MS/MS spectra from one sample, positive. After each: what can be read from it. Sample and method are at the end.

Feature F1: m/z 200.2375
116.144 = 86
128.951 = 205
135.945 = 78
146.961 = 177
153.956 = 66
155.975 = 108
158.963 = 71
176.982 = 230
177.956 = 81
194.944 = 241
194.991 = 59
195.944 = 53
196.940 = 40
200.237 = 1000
Likely inorganic or metal-containing ion. Estimated probability 0.80. It comes off at 53 s.

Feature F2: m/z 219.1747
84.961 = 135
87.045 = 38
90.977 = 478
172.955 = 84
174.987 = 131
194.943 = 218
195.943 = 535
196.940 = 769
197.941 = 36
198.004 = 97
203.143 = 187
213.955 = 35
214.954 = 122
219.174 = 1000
Tentative composition C15H23O+. This spectrum alone may not be enough to confirm it. Much of the strong signal is not assigned to this ion. It comes off at 54 s.

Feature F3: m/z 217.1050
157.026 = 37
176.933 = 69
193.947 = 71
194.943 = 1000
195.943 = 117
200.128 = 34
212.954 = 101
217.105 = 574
Likely inorganic or metal-containing ion. Estimated probability 0.80. It comes off at 55 s.

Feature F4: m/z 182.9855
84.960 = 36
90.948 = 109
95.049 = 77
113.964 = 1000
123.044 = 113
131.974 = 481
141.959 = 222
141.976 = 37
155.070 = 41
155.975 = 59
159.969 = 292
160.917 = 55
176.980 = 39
Likely inorganic or metal-containing ion. Estimated probability 0.80. It comes off at 55 s.

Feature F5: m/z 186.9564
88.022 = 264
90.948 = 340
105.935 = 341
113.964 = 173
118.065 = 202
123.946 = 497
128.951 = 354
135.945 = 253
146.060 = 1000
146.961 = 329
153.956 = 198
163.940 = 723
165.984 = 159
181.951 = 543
Likely inorganic or metal-containing ion. Estimated probability 0.80. It comes off at 55 s.

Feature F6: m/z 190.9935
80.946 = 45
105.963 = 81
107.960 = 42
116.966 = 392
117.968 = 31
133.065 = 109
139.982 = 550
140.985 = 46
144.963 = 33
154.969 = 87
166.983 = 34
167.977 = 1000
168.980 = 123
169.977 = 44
Likely inorganic or metal-containing ion. Estimated probability 0.80. It comes off at 56 s.

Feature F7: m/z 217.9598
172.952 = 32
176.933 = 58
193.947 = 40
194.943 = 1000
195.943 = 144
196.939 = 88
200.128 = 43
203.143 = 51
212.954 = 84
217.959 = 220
Likely inorganic or metal-containing ion. Estimated probability 0.80. It comes off at 56 s.

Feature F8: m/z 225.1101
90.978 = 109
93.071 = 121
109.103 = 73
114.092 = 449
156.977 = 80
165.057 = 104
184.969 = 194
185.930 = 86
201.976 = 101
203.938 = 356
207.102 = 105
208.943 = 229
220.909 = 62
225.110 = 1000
Likely formula C10H18O4 ([M+Na]+, ion C10H18NaO4+). It comes off at 56 s.

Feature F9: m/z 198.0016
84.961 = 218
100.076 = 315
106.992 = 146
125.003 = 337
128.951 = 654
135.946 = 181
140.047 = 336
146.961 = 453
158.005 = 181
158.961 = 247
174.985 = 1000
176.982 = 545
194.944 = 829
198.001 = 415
Probably not a sample metabolite as such: calcium adduct ion, CaC7H10O2S+. Estimated probability 0.71. It comes off at 57 s.

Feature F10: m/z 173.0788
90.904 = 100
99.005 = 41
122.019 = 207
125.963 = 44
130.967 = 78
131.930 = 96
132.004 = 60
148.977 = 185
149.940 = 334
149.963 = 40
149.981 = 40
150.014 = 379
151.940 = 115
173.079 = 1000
Tentative composition C6H14NaO4+. This spectrum alone may not be enough to confirm it. Much of the strong signal is not assigned to this ion. It comes off at 57 s.

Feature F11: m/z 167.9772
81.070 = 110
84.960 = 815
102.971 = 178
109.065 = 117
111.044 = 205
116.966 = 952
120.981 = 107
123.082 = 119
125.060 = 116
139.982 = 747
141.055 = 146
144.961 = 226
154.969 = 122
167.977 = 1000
Likely inorganic or metal-containing ion. Estimated probability 0.80. It comes off at 57 s.

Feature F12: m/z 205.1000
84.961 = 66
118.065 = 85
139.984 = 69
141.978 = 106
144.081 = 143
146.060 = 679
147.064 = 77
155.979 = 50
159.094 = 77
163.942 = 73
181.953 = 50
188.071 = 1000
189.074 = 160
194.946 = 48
No confident match or formula. It comes off at 57 s.

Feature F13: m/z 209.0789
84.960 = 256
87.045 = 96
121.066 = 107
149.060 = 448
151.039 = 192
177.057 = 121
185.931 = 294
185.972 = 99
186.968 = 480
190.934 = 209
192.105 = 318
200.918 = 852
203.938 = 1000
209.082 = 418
Tentative composition C9H14NaO4+. This spectrum alone may not be enough to confirm it. Much of the strong signal is not assigned to this ion. It comes off at 58 s.

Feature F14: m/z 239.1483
84.961 = 100
89.060 = 1000 C4H9O2+
90.064 = 64
133.086 = 398 C6H13O3+
193.950 = 61
194.944 = 523
195.125 = 51
200.922 = 65
212.958 = 50
215.968 = 50
216.054 = 128
216.894 = 48
217.960 = 451
218.932 = 66
[M+H]+ of C10H22O6; best candidate, uncertain: pentaethylene glycol, OCCOCCOCCOCCOCCO. Estimated probability 0.55. It comes off at 59 s.
Ranked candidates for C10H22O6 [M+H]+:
pentaethylene glycol, OCCOCCOCCOCCOCCO: 55%
not listed: 45%

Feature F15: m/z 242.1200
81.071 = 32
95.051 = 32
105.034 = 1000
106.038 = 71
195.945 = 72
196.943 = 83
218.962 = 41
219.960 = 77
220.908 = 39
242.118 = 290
Ranked ion formulas (unconfirmed): C12H20NO2S+, score 0.11. It comes off at 59 s.

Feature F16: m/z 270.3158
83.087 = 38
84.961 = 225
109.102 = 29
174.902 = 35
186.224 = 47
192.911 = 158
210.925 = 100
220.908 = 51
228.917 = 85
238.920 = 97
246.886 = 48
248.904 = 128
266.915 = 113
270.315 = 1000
Tentative composition C18H40N+. This spectrum alone may not be enough to confirm it. It comes off at 59 s.

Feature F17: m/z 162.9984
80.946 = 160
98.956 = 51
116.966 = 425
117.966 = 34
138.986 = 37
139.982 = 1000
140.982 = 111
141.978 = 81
Likely inorganic or metal-containing ion. Estimated probability 0.80. It comes off at 60 s.

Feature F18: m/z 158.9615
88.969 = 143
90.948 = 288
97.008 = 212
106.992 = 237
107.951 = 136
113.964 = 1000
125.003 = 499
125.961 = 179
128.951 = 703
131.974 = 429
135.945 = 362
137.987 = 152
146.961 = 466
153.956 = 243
Likely inorganic or metal-containing ion. Estimated probability 0.80. It comes off at 60 s.

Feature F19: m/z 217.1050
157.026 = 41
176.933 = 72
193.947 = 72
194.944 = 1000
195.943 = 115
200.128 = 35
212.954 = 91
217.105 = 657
Likely inorganic or metal-containing ion. Estimated probability 0.80. It comes off at 60 s.

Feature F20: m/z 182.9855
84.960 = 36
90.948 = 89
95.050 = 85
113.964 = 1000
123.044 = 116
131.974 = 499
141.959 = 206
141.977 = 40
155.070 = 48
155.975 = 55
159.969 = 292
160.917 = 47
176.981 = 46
Likely inorganic or metal-containing ion. Estimated probability 0.80. It comes off at 61 s.

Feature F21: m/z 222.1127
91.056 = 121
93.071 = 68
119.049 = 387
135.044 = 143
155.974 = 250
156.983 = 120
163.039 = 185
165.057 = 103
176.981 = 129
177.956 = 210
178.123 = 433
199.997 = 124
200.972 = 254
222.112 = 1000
The ion is C12H16NO3+. It comes off at 62 s.

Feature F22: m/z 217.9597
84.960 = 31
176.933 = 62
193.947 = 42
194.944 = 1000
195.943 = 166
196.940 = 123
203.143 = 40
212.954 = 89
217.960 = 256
Likely inorganic or metal-containing ion. Estimated probability 0.80. It comes off at 62 s.

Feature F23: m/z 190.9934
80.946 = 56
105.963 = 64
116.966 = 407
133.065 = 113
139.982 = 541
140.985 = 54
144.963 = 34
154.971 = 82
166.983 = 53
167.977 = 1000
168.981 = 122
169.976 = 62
Likely inorganic or metal-containing ion. Estimated probability 0.80. It comes off at 62 s.

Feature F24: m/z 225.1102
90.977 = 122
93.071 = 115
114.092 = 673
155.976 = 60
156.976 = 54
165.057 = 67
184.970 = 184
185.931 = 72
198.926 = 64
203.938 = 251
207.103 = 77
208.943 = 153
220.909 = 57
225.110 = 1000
Tentative composition C10H18NaO4+. A better scan would help confirm this. Much of the strong signal is not assigned to this ion. It comes off at 62 s.

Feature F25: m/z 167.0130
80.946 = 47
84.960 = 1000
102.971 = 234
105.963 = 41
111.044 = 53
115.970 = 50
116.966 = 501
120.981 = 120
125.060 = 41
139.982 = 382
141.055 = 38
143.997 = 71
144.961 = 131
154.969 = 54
Likely inorganic or metal-containing ion. Estimated probability 0.80. It comes off at 62 s.

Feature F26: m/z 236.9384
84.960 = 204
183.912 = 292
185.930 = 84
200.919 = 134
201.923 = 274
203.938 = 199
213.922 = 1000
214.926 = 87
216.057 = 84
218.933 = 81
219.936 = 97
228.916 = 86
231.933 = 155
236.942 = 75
Likely inorganic or metal-containing ion. Estimated probability 0.80. It comes off at 62 s.

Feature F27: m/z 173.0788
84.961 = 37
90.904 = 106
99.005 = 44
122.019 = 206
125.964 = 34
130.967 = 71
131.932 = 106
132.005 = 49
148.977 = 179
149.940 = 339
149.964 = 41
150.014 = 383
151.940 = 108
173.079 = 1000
Tentative composition C6H14NaO4+. This spectrum alone may not be enough to confirm it. Much of the strong signal is not assigned to this ion. It comes off at 63 s.

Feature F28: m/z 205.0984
84.961 = 48
118.066 = 89 C8H8N+ (*c1c[nH]c2ccccc12)
132.083 = 44
139.984 = 46
141.978 = 68
144.081 = 125 C10H10N+ (loss of CH3NO2)
146.060 = 690 C9H8NO+ (loss of C2H5NO)
147.063 = 67
159.092 = 81 C10H11N2+ tryptophan immonium
163.943 = 47
170.062 = 45
188.071 = 1000 C11H10NO2+ (loss of NH3)
189.074 = 162
194.946 = 42
[M+H]+ of C11H12N2O2, probably Tryptophan, NC(Cc1c[nH]c2ccccc12)C(=O)O. A better scan would help confirm this. Estimated probability 0.79. It comes off at 63 s.
Ranked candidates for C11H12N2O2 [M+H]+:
Tryptophan, NC(Cc1c[nH]c2ccccc12)C(=O)O: 79%
not listed: 21%

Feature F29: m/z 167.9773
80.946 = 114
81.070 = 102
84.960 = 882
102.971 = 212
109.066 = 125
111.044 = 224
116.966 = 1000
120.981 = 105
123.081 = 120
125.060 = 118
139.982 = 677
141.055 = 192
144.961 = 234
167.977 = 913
Likely inorganic or metal-containing ion. Estimated probability 0.80. It comes off at 63 s.

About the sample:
Organism listed for the study: Homo sapiens
Acquired on: Q Exactive
Preparation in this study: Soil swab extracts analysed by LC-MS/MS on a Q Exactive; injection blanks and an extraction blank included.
This injection: material: soil beneath corpse left hip; treatment: corpse decomposition; time: 4 days since placement; setting: pine forest; health: pre rupture
Project: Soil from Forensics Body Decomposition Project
